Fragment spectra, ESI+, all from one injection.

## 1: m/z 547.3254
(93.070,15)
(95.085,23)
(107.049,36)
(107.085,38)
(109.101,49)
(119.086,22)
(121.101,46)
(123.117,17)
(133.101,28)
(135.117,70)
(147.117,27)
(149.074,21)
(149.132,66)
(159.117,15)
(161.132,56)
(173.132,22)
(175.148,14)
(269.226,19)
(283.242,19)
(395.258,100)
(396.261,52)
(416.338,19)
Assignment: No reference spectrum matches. No formula scored well. Small ions: 173.132 C13H17+, 161.132 C12H17+, 159.117 C12H15+, 149.132 C11H17+, 123.117 C9H15+, 119.086 C9H11+, 109.101 C8H13+, 107.085 C8H11+, 107.049 C7H7O+, 95.085 C7H11+, 93.070 C7H9+. RT = 8.7 min

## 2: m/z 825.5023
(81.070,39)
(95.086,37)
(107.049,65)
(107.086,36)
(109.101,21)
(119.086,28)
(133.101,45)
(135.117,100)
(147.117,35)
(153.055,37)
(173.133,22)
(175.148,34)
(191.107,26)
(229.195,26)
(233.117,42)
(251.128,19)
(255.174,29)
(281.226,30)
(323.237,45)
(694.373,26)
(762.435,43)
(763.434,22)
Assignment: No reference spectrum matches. No formula scored well. Small ions: 173.133 C13H17+, 153.055 C8H9O3+, 119.086 C9H11+, 109.101 C8H13+, 107.086 C8H11+, 107.049 C7H7O+, 95.086 C7H11+, 81.070 C6H9+. RT = 8.9 min

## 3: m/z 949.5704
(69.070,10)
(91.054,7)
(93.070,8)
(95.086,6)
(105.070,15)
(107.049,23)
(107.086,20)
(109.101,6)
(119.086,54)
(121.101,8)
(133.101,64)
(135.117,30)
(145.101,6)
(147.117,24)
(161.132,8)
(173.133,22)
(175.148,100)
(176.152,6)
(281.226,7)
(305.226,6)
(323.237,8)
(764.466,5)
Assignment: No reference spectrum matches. No formula scored well. Small ions: 173.133 C13H17+, 161.132 C12H17+, 145.101 C11H13+, 119.086 C9H11+, 109.101 C8H13+, 107.086 C8H11+, 107.049 C7H7O+, 105.070 C8H9+, 95.086 C7H11+, 93.070 C7H9+, 91.054 C7H7+, 69.070 C5H9+. RT = 8.8 min

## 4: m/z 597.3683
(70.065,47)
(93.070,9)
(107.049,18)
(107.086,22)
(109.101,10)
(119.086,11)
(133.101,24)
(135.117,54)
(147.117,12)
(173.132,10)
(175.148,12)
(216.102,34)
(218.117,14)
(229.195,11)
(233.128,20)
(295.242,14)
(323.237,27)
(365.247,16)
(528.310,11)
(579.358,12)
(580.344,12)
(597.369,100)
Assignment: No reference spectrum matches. Candidate ion formulas, none certain: C38H49N2O4+ 0.86. The first would be C38H48N2O4 as [M+H]+. Assuming C38H49N2O4+: fragment formulas: 580.344 C38H46NO4+, 579.358 C38H47N2O3+, 528.310 C34H42NO4+, 365.247 C25H33O2+, 323.237 C23H31O+, 295.242 C22H31+, 233.128 C13H17N2O2+, 229.195 C17H25+, 218.117 C13H16NO2+, 216.102 C13H14NO2+, 175.148 C13H19+, 173.132 C13H17+, 119.086 C9H11+, 109.101 C8H13+, 107.086 C8H11+, 107.049 C7H7O+, 93.070 C7H9+, 70.065 C4H8N+. Losses from the precursor: H2O to 579.358. RT = 8.5 min

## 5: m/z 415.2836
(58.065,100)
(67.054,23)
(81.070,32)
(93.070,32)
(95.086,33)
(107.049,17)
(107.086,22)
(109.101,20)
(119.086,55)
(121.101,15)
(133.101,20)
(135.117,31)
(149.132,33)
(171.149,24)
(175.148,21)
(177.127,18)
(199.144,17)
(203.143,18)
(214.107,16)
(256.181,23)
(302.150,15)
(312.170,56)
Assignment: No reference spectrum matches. No formula scored well. Small ions: 171.149 C9H19N2O+, 149.132 C11H17+, 119.086 C9H11+, 109.101 C8H13+, 107.086 C8H11+, 107.049 C7H7O+, 95.086 C7H11+, 93.070 C7H9+, 81.070 C6H9+, 67.054 C5H7+, 58.065 C3H8N+. RT = 8.9 min

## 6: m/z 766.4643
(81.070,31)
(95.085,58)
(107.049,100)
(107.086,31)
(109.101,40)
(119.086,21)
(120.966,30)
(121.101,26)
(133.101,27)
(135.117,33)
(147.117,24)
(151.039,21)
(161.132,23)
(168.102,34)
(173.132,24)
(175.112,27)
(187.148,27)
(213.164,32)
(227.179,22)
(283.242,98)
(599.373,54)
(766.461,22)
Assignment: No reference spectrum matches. No formula scored well. Small ions: 173.132 C13H17+, 161.132 C12H17+, 119.086 C9H11+, 109.101 C8H13+, 107.086 C8H11+, 107.049 C7H7O+, 95.085 C7H11+, 81.070 C6H9+. RT = 8.9 min

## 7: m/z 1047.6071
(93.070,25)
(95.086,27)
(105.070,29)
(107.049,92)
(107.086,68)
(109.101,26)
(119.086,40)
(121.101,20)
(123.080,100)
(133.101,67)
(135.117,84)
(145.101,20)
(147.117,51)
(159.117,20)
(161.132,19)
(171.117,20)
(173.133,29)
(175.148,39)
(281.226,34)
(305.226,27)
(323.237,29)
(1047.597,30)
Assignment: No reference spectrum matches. No formula scored well. Small ions: 173.133 C13H17+, 171.117 C13H15+, 161.132 C12H17+, 159.117 C12H15+, 145.101 C11H13+, 123.080 C8H11O+, 119.086 C9H11+, 109.101 C8H13+, 107.086 C8H11+, 107.049 C7H7O+, 105.070 C8H9+, 95.086 C7H11+, 93.070 C7H9+. RT = 8.7 min

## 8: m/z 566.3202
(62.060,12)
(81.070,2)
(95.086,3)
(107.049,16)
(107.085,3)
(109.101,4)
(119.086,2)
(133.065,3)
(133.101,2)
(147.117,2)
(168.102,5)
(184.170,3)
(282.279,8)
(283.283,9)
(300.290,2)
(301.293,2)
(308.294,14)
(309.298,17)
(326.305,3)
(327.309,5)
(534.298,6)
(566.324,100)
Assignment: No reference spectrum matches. No formula scored well. Small ions: 119.086 C9H11+, 109.101 C8H13+, 107.085 C8H11+, 107.049 C7H7O+, 95.086 C7H11+, 81.070 C6H9+, 62.060 C2H8NO+. RT = 8.7 min

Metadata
Source: Alternaria
MS platform: Q Exactive
Preparation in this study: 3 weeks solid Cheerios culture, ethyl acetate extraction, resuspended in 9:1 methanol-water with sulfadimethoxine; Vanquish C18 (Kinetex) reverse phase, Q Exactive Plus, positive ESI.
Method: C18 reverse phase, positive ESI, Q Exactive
Time: 3 weeks
Material: fungal culture extract
Extract: ethyl acetate
Dataset: Chemical and Genetic Fungal Diversity
